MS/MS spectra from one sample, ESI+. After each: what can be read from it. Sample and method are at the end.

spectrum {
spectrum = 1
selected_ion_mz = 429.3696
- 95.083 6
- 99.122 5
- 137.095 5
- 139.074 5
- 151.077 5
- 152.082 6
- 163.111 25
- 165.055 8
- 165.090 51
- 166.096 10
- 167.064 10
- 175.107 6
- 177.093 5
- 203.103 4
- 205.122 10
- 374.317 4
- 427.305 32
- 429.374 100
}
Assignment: Ion formula C29H49O2+; adduct and structure open. A better scan would help confirm this. tR 9.3 min.
Peak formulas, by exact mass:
- 137.095 C9H13O+
- 139.074 C8H11O2+
- 152.082 C9H12O2+•
- 163.111 C11H15O+
- 165.090 C10H13O2+
- 205.122 C13H17O2+
- 429.374 C29H49O2+ (precursor)

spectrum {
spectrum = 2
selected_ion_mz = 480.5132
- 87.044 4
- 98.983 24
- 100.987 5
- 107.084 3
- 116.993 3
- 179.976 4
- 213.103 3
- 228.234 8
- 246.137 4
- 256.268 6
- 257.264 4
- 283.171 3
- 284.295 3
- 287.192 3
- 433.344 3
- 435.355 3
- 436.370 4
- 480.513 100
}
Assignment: Ion formula probably C32H66NO+. A better scan would help confirm this. tR 9.4 min.

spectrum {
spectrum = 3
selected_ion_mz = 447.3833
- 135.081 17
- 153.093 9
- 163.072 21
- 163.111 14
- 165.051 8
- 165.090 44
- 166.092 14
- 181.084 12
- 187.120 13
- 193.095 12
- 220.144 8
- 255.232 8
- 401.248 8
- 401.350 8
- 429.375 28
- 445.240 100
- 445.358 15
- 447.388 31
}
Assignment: Ion formula probably C29H51O3+. Much of the strong signal is not assigned to this ion. tR 9.5 min.

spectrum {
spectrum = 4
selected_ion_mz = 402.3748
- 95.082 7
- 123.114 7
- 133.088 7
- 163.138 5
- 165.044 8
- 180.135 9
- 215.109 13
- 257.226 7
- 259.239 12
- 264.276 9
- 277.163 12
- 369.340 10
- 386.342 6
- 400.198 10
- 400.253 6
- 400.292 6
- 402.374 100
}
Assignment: Ion formula probably C27H48NO+. A better scan would help confirm this. tR 9.4 min.

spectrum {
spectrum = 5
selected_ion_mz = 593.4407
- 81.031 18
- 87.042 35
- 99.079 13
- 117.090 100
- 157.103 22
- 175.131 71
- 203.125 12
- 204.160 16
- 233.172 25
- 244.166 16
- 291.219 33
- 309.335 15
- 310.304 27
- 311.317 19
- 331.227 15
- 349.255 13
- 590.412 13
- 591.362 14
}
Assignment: Ion formula probably C30H61N2O9+. A better scan would help confirm this. tR 9.3 min.

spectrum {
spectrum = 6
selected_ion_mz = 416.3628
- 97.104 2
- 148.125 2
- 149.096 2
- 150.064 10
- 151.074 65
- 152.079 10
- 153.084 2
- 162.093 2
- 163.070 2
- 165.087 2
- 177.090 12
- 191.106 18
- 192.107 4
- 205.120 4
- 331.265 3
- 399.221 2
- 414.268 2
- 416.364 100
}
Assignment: Tentative formulas, best first: C26H46N3O+ (47% of fragment height). tR 9.4 min.

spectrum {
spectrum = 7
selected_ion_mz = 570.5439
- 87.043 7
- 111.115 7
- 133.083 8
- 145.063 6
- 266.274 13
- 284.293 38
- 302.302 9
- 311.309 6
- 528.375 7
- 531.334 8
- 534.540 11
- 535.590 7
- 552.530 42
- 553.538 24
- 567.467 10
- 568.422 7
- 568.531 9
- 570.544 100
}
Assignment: Ion formula probably C35H72NO4+. tR 9.6 min.

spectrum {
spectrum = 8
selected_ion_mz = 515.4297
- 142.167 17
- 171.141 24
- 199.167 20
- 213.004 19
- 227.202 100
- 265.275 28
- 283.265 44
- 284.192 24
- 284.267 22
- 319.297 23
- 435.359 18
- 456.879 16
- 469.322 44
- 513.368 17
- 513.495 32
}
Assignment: Ion formula probably C30H59O6+. A better scan would help confirm this. tR 9.3 min.

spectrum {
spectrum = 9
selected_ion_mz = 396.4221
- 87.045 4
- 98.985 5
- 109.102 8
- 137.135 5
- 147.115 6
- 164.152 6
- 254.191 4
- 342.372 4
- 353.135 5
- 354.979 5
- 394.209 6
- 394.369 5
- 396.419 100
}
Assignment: Ion formula probably C26H54NO+. A better scan would help confirm this. tR 9.4 min.

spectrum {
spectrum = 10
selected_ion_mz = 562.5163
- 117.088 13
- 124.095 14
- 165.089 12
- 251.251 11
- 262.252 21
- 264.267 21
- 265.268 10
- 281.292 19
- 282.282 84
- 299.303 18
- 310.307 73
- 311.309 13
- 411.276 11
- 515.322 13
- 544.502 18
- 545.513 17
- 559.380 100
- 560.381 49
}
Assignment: Ion formula C36H68NO3+; adduct and structure open. A better scan would help confirm this. Much of the strong signal is not assigned to this ion. tR 9.5 min.

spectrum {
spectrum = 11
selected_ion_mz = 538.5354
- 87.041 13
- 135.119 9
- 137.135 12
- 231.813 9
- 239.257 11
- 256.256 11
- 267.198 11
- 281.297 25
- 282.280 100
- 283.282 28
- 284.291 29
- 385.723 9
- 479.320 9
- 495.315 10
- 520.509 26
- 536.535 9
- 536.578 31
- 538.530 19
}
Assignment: Unknown. tR 9.6 min.

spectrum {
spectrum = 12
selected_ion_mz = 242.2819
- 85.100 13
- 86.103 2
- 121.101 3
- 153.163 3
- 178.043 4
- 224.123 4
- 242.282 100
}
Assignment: Fragments with one fitting formula: 85.100 C6H13+. tR 9.5 min.

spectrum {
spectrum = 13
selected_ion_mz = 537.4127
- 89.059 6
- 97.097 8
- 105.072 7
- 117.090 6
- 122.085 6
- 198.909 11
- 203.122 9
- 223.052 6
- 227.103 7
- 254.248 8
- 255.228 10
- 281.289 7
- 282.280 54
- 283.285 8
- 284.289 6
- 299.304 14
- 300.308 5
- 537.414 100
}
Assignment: Ion formula probably C30H58NaO6+. This ion alone may not settle the call. tR 9.3 min.

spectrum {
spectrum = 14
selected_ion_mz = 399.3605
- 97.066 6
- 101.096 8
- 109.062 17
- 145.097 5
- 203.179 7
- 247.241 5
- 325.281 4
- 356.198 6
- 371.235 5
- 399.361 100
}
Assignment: Ion formula C28H47O+; adduct and structure open. A better scan would help confirm this. tR 9.6 min.

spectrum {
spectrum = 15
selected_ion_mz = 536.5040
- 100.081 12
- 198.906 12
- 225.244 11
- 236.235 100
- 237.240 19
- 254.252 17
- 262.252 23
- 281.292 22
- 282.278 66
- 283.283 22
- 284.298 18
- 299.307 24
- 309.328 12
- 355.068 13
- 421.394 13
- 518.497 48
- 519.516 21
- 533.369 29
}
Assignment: Ion formula probably C34H66NO3+. tR 9.4 min.

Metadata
Organism: Homo sapiens
MS platform: maXis impact HD
Material: stool (fecal swab)
Method: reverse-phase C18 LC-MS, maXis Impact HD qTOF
Extract: 90% ethanol-water
Project: American Gut Phase 1 - Metabolomics
Repository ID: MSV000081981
